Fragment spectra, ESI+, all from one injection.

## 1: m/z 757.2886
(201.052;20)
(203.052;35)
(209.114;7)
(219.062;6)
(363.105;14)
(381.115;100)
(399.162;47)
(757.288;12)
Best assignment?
Ion formula C35H49O18+; adduct and structure open. A better scan would help confirm this. Elutes at 5.3 min.

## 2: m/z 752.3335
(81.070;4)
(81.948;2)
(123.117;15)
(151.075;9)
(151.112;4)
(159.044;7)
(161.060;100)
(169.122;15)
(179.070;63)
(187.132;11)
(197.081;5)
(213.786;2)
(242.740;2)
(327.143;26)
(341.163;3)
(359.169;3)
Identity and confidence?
Ion C33H54NO18+, likely [M+NH4]+ of C33H50O18; structure open. Class: Prenol lipids. Elutes at 5.3 min.
Peak formulas, by exact mass: m/z 123.117 C9H15+; m/z 151.075 C9H11O2+; m/z 151.112 C10H15O+; m/z 159.044 C10H7O2+; m/z 161.060 C10H9O2+; m/z 169.122 C10H17O2+; m/z 179.070 C10H11O3+; m/z 187.132 C10H19O3+; m/z 197.081 C10H13O4+; m/z 327.143 C16H23O7+

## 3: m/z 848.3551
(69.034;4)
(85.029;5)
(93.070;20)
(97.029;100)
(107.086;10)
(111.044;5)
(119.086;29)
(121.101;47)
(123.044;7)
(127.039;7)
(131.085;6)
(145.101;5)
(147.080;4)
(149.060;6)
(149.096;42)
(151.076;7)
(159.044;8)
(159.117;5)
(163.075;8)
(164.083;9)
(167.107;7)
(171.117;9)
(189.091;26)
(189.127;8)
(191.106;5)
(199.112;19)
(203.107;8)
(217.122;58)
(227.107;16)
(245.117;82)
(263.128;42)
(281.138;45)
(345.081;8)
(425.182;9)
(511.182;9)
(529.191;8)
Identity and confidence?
Ion C38H58NO20+, likely [M+NH4]+ of C38H54O20; structure open. Elutes at 5.4 min.
Peak formulas, by exact mass: m/z 69.034 C4H5O+; m/z 85.029 C4H5O2+; m/z 93.070 C7H9+; m/z 97.029 C5H5O2+; m/z 107.086 C8H11+; m/z 111.044 C6H7O2+; m/z 119.086 C9H11+; m/z 121.101 C9H13+; m/z 123.044 C7H7O2+; m/z 127.039 C6H7O3+; m/z 131.085 C10H11+; m/z 145.101 C11H13+; m/z 147.080 C10H11O+; m/z 149.060 C9H9O2+; m/z 149.096 C10H13O+; m/z 151.076 C9H11O2+; m/z 159.044 C10H7O2+; m/z 159.117 C12H15+; m/z 163.075 C10H11O2+; m/z 167.107 C10H15O2+; m/z 171.117 C13H15+; m/z 189.091 C12H13O2+; m/z 189.127 C13H17O+; m/z 191.106 C12H15O2+; m/z 199.112 C14H15O+; m/z 203.107 C13H15O2+; m/z 217.122 C14H17O2+; m/z 227.107 C15H15O2+; m/z 245.117 C15H17O3+; m/z 263.128 C15H19O4+; m/z 281.138 C15H21O5+; m/z 345.081 C14H17O10+; m/z 425.182 C21H29O9+; m/z 511.182 C24H31O12+; m/z 529.191 C24H33O13+

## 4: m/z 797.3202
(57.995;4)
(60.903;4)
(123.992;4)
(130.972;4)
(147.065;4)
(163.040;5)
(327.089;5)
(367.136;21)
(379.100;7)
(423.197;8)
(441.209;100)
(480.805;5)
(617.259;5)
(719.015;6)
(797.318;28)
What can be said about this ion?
Ion C36H54NaO18+, likely [M+Na]+ of C36H54O18; structure open. Elutes at 5.4 min.
Peak formulas, by exact mass: m/z 147.065 C6H11O4+; m/z 327.089 C9H20NaO11+; m/z 367.136 C16H24NaO8+; m/z 379.100 C16H20NaO9+; m/z 441.209 C20H34NaO9+; m/z 617.259 C30H42NaO12+; m/z 797.318 C36H54NaO18+ (precursor)

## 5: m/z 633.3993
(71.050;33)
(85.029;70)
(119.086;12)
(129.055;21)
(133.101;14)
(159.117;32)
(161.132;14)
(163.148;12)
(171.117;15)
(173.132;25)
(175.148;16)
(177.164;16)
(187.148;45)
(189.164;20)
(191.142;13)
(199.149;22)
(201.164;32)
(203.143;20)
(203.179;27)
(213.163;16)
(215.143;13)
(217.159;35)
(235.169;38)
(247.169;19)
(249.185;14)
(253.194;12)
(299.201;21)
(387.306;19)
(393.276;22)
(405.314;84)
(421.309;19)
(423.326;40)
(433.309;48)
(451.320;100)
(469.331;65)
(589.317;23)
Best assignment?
Ion C36H57O9+, likely [M+H]+ of C36H56O9; structure open. Elutes at 5.5 min.
Peak formulas, by exact mass: m/z 71.050 C4H7O+; m/z 85.029 C4H5O2+; m/z 119.086 C9H11+; m/z 129.055 C6H9O3+; m/z 133.101 C10H13+; m/z 159.117 C12H15+; m/z 161.132 C12H17+; m/z 163.148 C12H19+; m/z 171.117 C13H15+; m/z 173.132 C13H17+; m/z 175.148 C13H19+; m/z 177.164 C13H21+; m/z 187.148 C14H19+; m/z 189.164 C14H21+; m/z 191.142 C13H19O+; m/z 199.149 C15H19+; m/z 201.164 C15H21+; m/z 203.143 C14H19O+; m/z 203.179 C15H23+; m/z 213.163 C16H21+; m/z 215.143 C15H19O+; m/z 217.159 C15H21O+; m/z 235.169 C15H23O2+; m/z 247.169 C16H23O2+; m/z 249.185 C16H25O2+; m/z 253.194 C19H25+; m/z 299.201 C20H27O2+; m/z 405.314 C29H41O+; m/z 421.309 C29H41O2+; m/z 423.326 C29H43O2+; m/z 451.320 C30H43O3+; m/z 469.331 C30H45O4+

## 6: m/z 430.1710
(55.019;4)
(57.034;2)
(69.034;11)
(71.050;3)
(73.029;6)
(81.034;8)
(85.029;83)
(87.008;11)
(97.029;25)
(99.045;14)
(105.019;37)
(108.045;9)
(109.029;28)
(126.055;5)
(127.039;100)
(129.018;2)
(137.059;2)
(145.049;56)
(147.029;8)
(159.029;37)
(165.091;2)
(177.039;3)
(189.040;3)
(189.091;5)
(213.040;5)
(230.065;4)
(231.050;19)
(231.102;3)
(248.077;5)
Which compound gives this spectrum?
Tentatively C=CCc1ccc(OC2OC(COC(=O)CC(=O)O)C(O)C(O)C2O)c(OC)c1 or a related isomer (C19H24O10, [M+NH4]+). Elutes at 5.5 min.
Chance of each structure for C19H24O10 [M+NH4]+: C=CCc1ccc(OC2OC(COC(=O)CC(=O)O)C(O)C(O)C2O)c(OC)c1 0.26; none of these 0.74
Peak formulas, by exact mass: m/z 69.034 C4H5O+; m/z 73.029 C3H5O2+; m/z 81.034 C5H5O+; m/z 85.029 C4H5O2+; m/z 87.008 C3H3O3+; m/z 97.029 C5H5O2+; m/z 99.045 C5H7O2+; m/z 105.019 C3H5O4+; m/z 109.029 C6H5O2+; m/z 127.039 C6H7O3+; m/z 145.049 C6H9O4+; m/z 147.029 C5H7O5+; m/z 159.029 C6H7O5+; m/z 189.091 C12H13O2+; m/z 213.040 C9H9O6+; m/z 231.050 C9H11O7+; m/z 248.077 C9H14NO7+

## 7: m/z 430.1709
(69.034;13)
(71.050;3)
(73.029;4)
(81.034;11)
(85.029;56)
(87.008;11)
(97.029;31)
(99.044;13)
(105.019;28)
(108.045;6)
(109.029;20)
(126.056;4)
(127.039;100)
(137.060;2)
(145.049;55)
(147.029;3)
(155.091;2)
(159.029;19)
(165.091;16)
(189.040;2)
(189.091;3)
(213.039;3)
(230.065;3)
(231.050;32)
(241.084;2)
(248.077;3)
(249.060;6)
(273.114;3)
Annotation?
Tentatively C=CCc1ccc(OC2OC(COC(=O)CC(=O)O)C(O)C(O)C2O)c(OC)c1 or a related isomer (C19H24O10, [M+NH4]+). Elutes at 5.5 min.
Chance of each structure for C19H24O10 [M+NH4]+: C=CCc1ccc(OC2OC(COC(=O)CC(=O)O)C(O)C(O)C2O)c(OC)c1 0.26; none of these 0.74
Peak formulas, by exact mass: m/z 69.034 C4H5O+; m/z 73.029 C3H5O2+; m/z 81.034 C5H5O+; m/z 85.029 C4H5O2+; m/z 87.008 C3H3O3+; m/z 97.029 C5H5O2+; m/z 99.044 C5H7O2+; m/z 105.019 C3H5O4+; m/z 109.029 C6H5O2+; m/z 127.039 C6H7O3+; m/z 145.049 C6H9O4+; m/z 159.029 C6H7O5+; m/z 165.091 C10H13O2+; m/z 231.050 C9H11O7+; m/z 249.060 C9H13O8+

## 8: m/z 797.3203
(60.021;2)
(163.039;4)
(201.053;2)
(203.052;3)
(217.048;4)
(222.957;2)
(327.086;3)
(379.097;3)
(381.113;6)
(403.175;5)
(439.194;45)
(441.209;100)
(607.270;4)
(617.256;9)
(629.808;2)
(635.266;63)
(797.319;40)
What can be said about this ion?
Ion C36H54NaO18+, likely [M+Na]+ of C36H54O18; structure open. A better scan would help confirm this. Elutes at 5.5 min.
Peak formulas, by exact mass: m/z 163.039 C9H7O3+; m/z 217.048 C10H10NaO4+; m/z 381.113 C25H17O4+; m/z 439.194 C20H32NaO9+; m/z 441.209 C20H34NaO9+; m/z 607.270 C29H44NaO12+; m/z 617.256 C30H42NaO12+; m/z 635.266 C30H44NaO13+; m/z 797.319 C36H54NaO18+ (precursor)

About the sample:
Organism or sample type: Rotheca myricoides
MS platform: Orbitrap Fusion
Material: leaf
Setting: botanical garden, adult live plants
Dataset: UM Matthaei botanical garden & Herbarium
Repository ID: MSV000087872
